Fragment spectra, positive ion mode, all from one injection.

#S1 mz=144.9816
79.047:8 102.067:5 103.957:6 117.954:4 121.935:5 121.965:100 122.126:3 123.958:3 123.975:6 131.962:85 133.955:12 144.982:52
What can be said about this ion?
Likely inorganic or metal-containing ion. Estimated probability 0.80. RT = 9.3 min

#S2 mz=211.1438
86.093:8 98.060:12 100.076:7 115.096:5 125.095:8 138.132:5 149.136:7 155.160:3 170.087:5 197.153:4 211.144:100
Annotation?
C11H19N2O2+; most likely C11H18N2O2 as [M+H]+. No structure assigned. RT = 9.5 min

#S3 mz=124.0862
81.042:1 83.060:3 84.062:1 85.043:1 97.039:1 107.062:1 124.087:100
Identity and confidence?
Best ion formula, uncertain: C6H10N3+. RT = 9.5 min

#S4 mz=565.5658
281.295:29[C18H37N2+] 282.280:100 283.283:16 284.286:2 299.306:52[C18H39N2O+] 300.309:9 309.326:34[C20H41N2+] 310.311:98[C20H40NO+] 311.315:16 312.322:3 327.337:54[C20H43N2O+] 328.341:15 329.344:3 565.567:96[precursor]
Identity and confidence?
Ion formula C36H73N2O2+; adduct and structure open. Estimated probability 1.00. RT = 9.6 min

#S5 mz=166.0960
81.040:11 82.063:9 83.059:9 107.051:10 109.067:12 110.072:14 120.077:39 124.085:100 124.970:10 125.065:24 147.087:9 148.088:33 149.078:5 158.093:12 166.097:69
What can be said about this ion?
Best ion formula, uncertain: C8H12N3O+. A better scan would help confirm this. Some main peaks are unassigned, so the spectrum may be mixed. RT = 9.6 min

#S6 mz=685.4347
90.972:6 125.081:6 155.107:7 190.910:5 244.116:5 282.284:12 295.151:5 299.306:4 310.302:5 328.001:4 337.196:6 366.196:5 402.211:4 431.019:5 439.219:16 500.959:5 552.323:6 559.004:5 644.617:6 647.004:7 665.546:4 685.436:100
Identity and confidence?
Best ion formula, uncertain: C42H63NaO4P+. A better scan would help confirm this. RT = 9.6 min

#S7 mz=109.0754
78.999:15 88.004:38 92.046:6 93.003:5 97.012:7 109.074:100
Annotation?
Best ion formula, uncertain: C6H9N2+. A better scan would help confirm this. RT = 9.7 min

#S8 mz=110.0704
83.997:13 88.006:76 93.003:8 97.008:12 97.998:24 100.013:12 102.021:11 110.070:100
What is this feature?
C5H8N3+; most likely C5H7N3 as [M+H]+. No structure assigned. RT = 9.7 min

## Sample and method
Source given for the study: Homo sapiens
Instrument: maXis
Preparation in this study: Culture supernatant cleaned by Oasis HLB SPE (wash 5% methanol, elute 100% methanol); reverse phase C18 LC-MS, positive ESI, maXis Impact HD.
Material: culture supernatant
Medium: reinforced clostridial medium
Method: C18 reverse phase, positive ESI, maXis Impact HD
Extract: SPE, 100% methanol elution
Strain: Staphylococcus epidermidis NIH04008
Setting: aerobic
Dataset: HMP cultures full set
